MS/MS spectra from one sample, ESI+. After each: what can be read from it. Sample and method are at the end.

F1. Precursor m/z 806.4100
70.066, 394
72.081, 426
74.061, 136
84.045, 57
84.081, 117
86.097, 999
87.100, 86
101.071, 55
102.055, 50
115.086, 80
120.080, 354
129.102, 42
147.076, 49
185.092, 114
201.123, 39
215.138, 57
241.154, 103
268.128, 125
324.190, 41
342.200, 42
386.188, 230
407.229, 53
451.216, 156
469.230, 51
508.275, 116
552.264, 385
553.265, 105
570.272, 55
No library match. No confident formula. Small ions: 120.080 C8H10N+, 115.086 C5H11N2O+, 101.071 C4H9N2O+, 86.097 C5H12N+, 84.081 C5H10N+, 84.045 C4H6NO+, 74.061 C3H8NO+, 72.081 C4H10N+, 70.066 C4H8N+. Possible markers: 120.080 (phenylalanine immonium), 86.097 (leucine or isoleucine immonium), 70.066 (proline immonium). Eluted at 10.2 min.

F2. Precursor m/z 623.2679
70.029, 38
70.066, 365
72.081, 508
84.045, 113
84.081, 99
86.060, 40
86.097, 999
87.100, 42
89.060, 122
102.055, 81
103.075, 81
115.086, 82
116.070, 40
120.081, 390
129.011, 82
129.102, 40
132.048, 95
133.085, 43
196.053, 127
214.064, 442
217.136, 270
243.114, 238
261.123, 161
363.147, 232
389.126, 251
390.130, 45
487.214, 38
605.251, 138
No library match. No confident formula. Small ions: 120.081 C8H10N+, 115.086 C5H11N2O+, 102.055 C4H8NO2+, 89.060 C4H9O2+, 86.097 C5H12N+, 84.081 C5H10N+, 84.045 C4H6NO+, 72.081 C4H10N+, 70.066 C4H8N+. Possible markers: 120.081 (phenylalanine immonium), 86.097 (leucine or isoleucine immonium), 70.066 (proline immonium). Eluted at 10.2 min.

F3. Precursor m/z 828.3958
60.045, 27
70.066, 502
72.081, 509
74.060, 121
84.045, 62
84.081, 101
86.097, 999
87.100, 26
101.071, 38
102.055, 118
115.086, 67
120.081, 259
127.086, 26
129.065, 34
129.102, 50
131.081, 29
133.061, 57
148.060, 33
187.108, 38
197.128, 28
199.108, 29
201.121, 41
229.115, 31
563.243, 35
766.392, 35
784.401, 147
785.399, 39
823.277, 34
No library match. No confident formula. Small ions: 120.081 C8H10N+, 102.055 C4H8NO2+, 86.097 C5H12N+, 84.081 C5H10N+, 84.045 C4H6NO+, 74.060 C3H8NO+, 72.081 C4H10N+, 70.066 C4H8N+. Possible markers: 120.081 (phenylalanine immonium), 86.097 (leucine or isoleucine immonium), 70.066 (proline immonium). Eluted at 10.3 min.

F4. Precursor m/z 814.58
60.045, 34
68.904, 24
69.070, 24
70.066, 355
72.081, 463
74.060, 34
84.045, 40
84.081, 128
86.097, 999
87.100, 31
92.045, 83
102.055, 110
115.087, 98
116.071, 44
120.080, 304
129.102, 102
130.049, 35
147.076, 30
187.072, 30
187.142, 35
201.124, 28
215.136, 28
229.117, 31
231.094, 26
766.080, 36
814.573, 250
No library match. No confident formula. Small ions: 120.080 C8H10N+, 115.087 C5H11N2O+, 102.055 C4H8NO2+, 86.097 C5H12N+, 84.081 C5H10N+, 72.081 C4H10N+, 70.066 C4H8N+. Possible markers: 120.080 (phenylalanine immonium), 86.097 (leucine or isoleucine immonium), 70.066 (proline immonium). Eluted at 10.3 min.

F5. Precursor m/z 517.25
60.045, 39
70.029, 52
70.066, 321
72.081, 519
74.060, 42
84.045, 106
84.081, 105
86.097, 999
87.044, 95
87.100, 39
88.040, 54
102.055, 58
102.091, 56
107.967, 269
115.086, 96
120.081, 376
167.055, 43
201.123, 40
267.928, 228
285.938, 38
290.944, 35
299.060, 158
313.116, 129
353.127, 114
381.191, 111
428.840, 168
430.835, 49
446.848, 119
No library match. No confident formula. Small ions: 120.081 C8H10N+, 115.086 C5H11N2O+, 102.055 C4H8NO2+, 88.040 C3H6NO2+, 87.044 C4H7O2+, 86.097 C5H12N+, 84.081 C5H10N+, 84.045 C4H6NO+, 72.081 C4H10N+, 70.066 C4H8N+, 70.029 C3H4NO+. Possible markers: 120.081 (phenylalanine immonium), 86.097 (leucine or isoleucine immonium), 70.066 (proline immonium). Eluted at 10.3 min.

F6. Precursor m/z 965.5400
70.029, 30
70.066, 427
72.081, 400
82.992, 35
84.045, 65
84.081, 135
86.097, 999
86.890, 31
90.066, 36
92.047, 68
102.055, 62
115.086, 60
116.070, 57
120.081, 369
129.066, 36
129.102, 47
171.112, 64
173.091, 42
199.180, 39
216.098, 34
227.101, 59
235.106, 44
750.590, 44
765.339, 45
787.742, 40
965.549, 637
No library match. No confident formula. Small ions: 120.081 C8H10N+, 115.086 C5H11N2O+, 102.055 C4H8NO2+, 86.097 C5H12N+, 84.081 C5H10N+, 84.045 C4H6NO+, 72.081 C4H10N+, 70.066 C4H8N+. Possible markers: 120.081 (phenylalanine immonium), 86.097 (leucine or isoleucine immonium), 70.066 (proline immonium). Eluted at 10.3 min.

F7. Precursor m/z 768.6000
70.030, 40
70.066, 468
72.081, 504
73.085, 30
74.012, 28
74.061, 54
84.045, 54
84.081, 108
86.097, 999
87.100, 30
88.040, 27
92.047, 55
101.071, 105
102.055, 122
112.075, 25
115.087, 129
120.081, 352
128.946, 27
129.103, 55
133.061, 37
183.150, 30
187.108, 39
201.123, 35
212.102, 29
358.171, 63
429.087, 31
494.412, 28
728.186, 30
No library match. No confident formula. Small ions: 129.103 C6H13N2O+, 120.081 C8H10N+, 115.087 C5H11N2O+, 102.055 C4H8NO2+, 101.071 C4H9N2O+, 86.097 C5H12N+, 84.081 C5H10N+, 84.045 C4H6NO+, 74.061 C3H8NO+, 72.081 C4H10N+, 70.066 C4H8N+. Possible markers: 120.081 (phenylalanine immonium), 86.097 (leucine or isoleucine immonium), 70.066 (proline immonium). Eluted at 10.3 min.

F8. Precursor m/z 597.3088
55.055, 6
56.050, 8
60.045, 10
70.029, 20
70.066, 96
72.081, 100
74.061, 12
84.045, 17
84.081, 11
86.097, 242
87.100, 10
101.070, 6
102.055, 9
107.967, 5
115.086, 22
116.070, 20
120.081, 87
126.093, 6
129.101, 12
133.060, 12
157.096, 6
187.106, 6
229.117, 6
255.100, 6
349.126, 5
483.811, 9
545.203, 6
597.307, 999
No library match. No confident formula. Small ions: 120.081 C8H10N+, 116.070 C5H10NO2+, 86.097 C5H12N+, 84.045 C4H6NO+, 72.081 C4H10N+, 70.066 C4H8N+, 70.029 C3H4NO+. Possible markers: 120.081 (phenylalanine immonium), 86.097 (leucine or isoleucine immonium), 70.066 (proline immonium). Eluted at 10.3 min.

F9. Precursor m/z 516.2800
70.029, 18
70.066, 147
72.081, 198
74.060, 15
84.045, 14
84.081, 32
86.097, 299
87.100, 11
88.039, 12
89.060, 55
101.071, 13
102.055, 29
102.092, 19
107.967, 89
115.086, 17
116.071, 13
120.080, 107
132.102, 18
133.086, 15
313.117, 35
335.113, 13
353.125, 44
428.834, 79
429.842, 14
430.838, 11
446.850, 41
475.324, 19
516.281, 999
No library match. No confident formula. Small ions: 120.080 C8H10N+, 115.086 C5H11N2O+, 102.092 C5H12NO+, 102.055 C4H8NO2+, 89.060 C4H9O2+, 86.097 C5H12N+, 84.081 C5H10N+, 74.060 C3H8NO+, 72.081 C4H10N+, 70.066 C4H8N+, 70.029 C3H4NO+. Possible markers: 120.080 (phenylalanine immonium), 89.060 (polyethylene glycol unit), 86.097 (leucine or isoleucine immonium). Eluted at 10.3 min.

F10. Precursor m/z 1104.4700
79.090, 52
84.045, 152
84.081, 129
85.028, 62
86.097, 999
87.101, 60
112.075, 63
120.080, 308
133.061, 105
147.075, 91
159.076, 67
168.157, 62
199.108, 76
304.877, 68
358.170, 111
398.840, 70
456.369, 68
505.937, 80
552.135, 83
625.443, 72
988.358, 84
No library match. No confident formula. Small ions: 86.097 C5H12N+, 85.028 C4H5O2+, 84.081 C5H10N+, 84.045 C4H6NO+. Possible markers: 86.097 (leucine or isoleucine immonium), 84.045 (glutamate or glutamine fragment). Eluted at 10.3 min.

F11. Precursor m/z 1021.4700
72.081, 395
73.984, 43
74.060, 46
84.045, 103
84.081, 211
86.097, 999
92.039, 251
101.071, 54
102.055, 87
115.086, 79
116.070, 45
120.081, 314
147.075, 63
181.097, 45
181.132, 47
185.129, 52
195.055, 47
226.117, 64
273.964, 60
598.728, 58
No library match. No confident formula. Small ions: 120.081 C8H10N+, 115.086 C5H11N2O+, 102.055 C4H8NO2+, 101.071 C4H9N2O+, 86.097 C5H12N+, 84.081 C5H10N+, 84.045 C4H6NO+, 72.081 C4H10N+. Possible markers: 120.081 (phenylalanine immonium), 86.097 (leucine or isoleucine immonium), 84.081 (lysine or pipecolate immonium). Eluted at 10.4 min.

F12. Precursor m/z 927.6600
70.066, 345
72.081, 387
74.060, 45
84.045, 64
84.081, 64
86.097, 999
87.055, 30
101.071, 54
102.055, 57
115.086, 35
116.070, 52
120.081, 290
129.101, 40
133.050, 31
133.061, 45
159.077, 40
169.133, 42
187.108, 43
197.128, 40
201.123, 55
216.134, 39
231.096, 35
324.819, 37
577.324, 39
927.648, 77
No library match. No confident formula. Small ions: 120.081 C8H10N+, 102.055 C4H8NO2+, 101.071 C4H9N2O+, 86.097 C5H12N+, 84.081 C5H10N+, 84.045 C4H6NO+, 72.081 C4H10N+, 70.066 C4H8N+. Possible markers: 120.081 (phenylalanine immonium), 86.097 (leucine or isoleucine immonium), 70.066 (proline immonium). Eluted at 10.4 min.

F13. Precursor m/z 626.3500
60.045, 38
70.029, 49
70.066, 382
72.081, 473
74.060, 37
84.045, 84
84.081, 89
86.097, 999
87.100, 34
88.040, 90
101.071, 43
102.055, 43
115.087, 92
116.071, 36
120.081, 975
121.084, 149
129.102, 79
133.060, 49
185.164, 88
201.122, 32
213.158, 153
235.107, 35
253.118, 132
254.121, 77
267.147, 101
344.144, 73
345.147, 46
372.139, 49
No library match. No confident formula. Small ions: 120.081 C8H10N+, 115.087 C5H11N2O+, 88.040 C3H6NO2+, 86.097 C5H12N+, 84.081 C5H10N+, 84.045 C4H6NO+, 72.081 C4H10N+, 70.066 C4H8N+. Possible markers: 120.081 (phenylalanine immonium), 86.097 (leucine or isoleucine immonium), 70.066 (proline immonium). Eluted at 10.4 min.

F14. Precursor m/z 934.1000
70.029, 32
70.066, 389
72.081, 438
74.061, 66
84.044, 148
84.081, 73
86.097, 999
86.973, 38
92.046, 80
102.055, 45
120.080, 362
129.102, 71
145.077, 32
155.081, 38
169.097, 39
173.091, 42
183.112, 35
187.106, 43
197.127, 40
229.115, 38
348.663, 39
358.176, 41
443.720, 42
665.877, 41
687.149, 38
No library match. No confident formula. Small ions: 120.080 C8H10N+, 86.097 C5H12N+, 84.081 C5H10N+, 84.044 C4H6NO+, 74.061 C3H8NO+, 72.081 C4H10N+, 70.066 C4H8N+. Possible markers: 120.080 (phenylalanine immonium), 86.097 (leucine or isoleucine immonium), 70.066 (proline immonium). Eluted at 10.4 min.

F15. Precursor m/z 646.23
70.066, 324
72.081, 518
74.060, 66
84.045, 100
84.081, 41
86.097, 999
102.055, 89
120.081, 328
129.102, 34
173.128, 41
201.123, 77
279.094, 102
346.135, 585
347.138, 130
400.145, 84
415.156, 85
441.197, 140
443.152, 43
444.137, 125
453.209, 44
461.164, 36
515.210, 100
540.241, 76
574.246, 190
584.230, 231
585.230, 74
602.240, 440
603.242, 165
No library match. No confident formula. Small ions: 120.081 C8H10N+, 102.055 C4H8NO2+, 86.097 C5H12N+, 84.045 C4H6NO+, 74.060 C3H8NO+, 72.081 C4H10N+, 70.066 C4H8N+. Possible markers: 120.081 (phenylalanine immonium), 86.097 (leucine or isoleucine immonium), 70.066 (proline immonium). Eluted at 10.4 min.

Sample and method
Source: Nostoc punctiforme
Mass spectrometer: Q Exactive
Preparation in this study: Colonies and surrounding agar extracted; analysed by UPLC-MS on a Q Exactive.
Genotype: wild type
Extract: agar surrounding colonies
Strain: ATCC 29133 (PCC 73102)
Dataset: Nostoc punctiforme ATCC 29133
